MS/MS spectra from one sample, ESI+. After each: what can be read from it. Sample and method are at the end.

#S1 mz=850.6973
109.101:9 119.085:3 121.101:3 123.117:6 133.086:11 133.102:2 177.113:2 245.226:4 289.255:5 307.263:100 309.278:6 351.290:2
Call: Low-mass fragments fit 123.117 C9H15+, 109.101 C8H13+. RT 8.3 min.

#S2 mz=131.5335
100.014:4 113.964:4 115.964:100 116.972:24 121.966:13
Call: Reads as inorganic or metal-containing ion. RT 8.3 min.

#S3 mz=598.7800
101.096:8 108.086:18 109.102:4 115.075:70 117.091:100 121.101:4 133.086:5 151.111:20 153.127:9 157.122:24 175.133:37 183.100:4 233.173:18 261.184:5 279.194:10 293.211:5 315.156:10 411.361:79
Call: Low-mass fragments fit 153.127 C10H17O+, 133.086 C6H13O3+, 117.091 C6H13O2+, 115.075 C6H11O2+, 101.096 C6H13O+. RT 8.3 min.

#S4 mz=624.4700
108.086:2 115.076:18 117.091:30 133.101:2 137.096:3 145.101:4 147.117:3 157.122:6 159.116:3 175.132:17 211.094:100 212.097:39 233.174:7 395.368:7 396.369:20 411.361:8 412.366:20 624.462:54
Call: Low-mass fragments fit 117.091 C6H13O2+, 115.076 C6H11O2+. RT 8.4 min.

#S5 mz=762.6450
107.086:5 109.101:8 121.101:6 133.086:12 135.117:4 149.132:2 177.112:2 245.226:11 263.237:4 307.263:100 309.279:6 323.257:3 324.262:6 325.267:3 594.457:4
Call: Low-mass fragments fit 133.086 C6H13O3+, 109.101 C8H13+. RT 8.4 min.

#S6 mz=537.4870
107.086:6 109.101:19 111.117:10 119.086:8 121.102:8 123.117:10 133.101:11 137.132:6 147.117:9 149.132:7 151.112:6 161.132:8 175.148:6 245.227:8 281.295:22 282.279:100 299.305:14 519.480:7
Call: Low-mass fragments fit 161.132 C12H17+, 149.132 C11H17+, 147.117 C11H15+, 137.132 C10H17+, 133.101 C10H13+, 123.117 C9H15+, 119.086 C9H11+, 111.117 C8H15+, 109.101 C8H13+, 107.086 C8H11+. RT 8.5 min.

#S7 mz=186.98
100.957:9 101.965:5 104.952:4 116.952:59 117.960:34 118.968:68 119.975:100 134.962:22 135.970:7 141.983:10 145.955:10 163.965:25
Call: Reads as inorganic or metal-containing ion. RT 8.5 min.

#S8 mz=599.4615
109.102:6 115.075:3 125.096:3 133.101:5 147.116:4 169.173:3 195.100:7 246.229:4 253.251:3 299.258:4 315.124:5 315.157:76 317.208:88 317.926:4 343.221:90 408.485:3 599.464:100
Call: Low-mass fragments fit 133.101 C10H13+, 109.102 C8H13+. RT 8.5 min.

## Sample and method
Mass spectrometer: qExactive
This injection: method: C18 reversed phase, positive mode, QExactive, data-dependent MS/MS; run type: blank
Data set: Fermentation Festival Samples GNPS
